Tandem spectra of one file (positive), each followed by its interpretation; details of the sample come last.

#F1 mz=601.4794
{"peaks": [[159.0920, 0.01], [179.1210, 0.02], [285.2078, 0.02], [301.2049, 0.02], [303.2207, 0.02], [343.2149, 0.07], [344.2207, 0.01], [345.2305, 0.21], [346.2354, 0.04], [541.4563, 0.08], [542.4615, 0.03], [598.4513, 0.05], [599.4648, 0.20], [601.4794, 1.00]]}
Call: Mass differences fit C2H4O2 to 541.4563. tR 10.6 min.

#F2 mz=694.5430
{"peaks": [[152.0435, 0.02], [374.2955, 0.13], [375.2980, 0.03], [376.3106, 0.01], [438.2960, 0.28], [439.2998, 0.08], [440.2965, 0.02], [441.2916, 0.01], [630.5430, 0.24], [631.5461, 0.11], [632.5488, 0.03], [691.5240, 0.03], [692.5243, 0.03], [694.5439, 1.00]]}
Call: Likely inorganic or metal-containing ion. This scan alone may not settle the call. tR 10.6 min.

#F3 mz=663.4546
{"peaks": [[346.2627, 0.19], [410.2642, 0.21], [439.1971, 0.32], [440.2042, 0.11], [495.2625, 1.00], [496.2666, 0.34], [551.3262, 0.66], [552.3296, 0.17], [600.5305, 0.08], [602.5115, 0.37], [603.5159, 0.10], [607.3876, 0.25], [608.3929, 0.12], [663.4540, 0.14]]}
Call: Ion formula C42H64O4P+; adduct and structure open. This scan alone may not settle the call. tR 11.0 min.

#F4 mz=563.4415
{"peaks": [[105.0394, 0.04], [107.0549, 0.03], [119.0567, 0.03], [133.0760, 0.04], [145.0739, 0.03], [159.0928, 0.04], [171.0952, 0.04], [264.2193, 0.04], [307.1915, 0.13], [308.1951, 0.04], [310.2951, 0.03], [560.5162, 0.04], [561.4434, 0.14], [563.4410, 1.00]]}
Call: Fragments with one fitting formula: 133.0760 C8H9N2+. tR 11.1 min.

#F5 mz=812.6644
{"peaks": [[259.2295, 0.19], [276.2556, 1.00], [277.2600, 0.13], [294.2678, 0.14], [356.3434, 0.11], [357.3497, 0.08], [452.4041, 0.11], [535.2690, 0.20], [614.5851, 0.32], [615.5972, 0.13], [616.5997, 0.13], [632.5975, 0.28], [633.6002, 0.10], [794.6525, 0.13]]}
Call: Best ion formula, uncertain: C47H90NO9+. tR 11.2 min.

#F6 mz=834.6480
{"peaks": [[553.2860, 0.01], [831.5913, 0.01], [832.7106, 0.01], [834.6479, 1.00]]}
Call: Best ion formula, uncertain: C47H89NNaO9+. This ion alone may not settle the call. tR 11.2 min.

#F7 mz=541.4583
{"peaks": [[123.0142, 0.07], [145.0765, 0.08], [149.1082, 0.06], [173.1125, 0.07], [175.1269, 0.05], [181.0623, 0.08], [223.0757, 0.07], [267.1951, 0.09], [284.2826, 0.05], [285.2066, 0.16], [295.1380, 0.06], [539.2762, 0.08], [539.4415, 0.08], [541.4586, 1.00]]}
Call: Fragments with one fitting formula: 145.0765 C9H9N2+. Formula candidates: C31H61N2O5+ 0.18. tR 11.4 min.

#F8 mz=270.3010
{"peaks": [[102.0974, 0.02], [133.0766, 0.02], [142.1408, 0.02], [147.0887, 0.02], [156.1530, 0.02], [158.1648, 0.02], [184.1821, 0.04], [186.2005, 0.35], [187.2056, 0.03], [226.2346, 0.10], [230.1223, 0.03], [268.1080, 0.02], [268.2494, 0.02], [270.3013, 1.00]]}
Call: No annotation. tR 11.6 min.

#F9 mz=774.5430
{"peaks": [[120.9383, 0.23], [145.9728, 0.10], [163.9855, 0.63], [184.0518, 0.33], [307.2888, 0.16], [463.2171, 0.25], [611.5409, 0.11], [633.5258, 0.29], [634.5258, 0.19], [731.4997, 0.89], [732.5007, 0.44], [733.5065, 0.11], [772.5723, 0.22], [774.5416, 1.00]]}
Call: Best ion formula, uncertain: C43H78NNaO7P+. This ion alone may not settle the call. tR 12.1 min.

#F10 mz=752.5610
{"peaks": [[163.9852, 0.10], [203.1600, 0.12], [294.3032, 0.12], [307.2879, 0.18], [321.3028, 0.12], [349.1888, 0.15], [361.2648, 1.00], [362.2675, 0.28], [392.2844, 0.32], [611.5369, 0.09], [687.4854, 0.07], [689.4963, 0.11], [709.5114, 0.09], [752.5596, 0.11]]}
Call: Tentatively the lipid PE O-38:5 (C43H78NO7P, [M+H]+). This scan alone may not settle the call. tR 12.2 min.

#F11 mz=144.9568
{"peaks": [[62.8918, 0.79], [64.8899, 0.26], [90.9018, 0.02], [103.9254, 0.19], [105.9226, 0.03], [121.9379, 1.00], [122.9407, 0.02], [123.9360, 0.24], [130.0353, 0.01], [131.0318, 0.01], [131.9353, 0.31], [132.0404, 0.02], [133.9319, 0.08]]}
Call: Likely inorganic or metal-containing ion. tR 12.2 min.

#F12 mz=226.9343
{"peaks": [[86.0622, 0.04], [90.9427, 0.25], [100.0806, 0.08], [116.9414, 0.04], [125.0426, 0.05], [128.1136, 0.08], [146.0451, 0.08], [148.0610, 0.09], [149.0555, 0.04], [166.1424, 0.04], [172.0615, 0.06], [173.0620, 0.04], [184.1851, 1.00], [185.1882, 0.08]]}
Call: Likely inorganic or metal-containing ion. This scan alone may not settle the call. tR 12.2 min.

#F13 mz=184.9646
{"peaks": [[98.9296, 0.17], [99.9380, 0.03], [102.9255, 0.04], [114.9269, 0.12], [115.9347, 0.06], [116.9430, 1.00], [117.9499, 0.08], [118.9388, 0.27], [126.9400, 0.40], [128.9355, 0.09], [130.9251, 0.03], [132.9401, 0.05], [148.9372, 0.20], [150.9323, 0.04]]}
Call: Likely inorganic or metal-containing ion. tR 12.3 min.

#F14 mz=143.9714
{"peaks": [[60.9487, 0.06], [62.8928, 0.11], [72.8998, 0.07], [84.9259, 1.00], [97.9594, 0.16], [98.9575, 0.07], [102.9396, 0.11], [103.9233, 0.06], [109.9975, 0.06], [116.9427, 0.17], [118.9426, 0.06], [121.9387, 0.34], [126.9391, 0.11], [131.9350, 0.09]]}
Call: Likely inorganic or metal-containing ion. tR 12.3 min.

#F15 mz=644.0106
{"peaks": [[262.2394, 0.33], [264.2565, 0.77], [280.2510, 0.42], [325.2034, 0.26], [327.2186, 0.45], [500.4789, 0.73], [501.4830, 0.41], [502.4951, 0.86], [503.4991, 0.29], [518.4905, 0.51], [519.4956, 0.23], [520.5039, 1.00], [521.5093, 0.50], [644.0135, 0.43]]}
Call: Likely inorganic or metal-containing ion. This scan alone may not settle the call. tR 12.4 min.

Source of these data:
Sample origin: Sarcophyton glaucum
Mass spectrometer: maXis
Method: C18 reverse phase, ESI positive, maXis
Extract: dichloromethane-methanol (1:1)
Latitude and longitude as deposited: 7.27 N, 134.53 E
Genotype: clade F
Material: soft coral tissue, dried
Project: Sarcophyton coral samples from Palau
Tags: coral
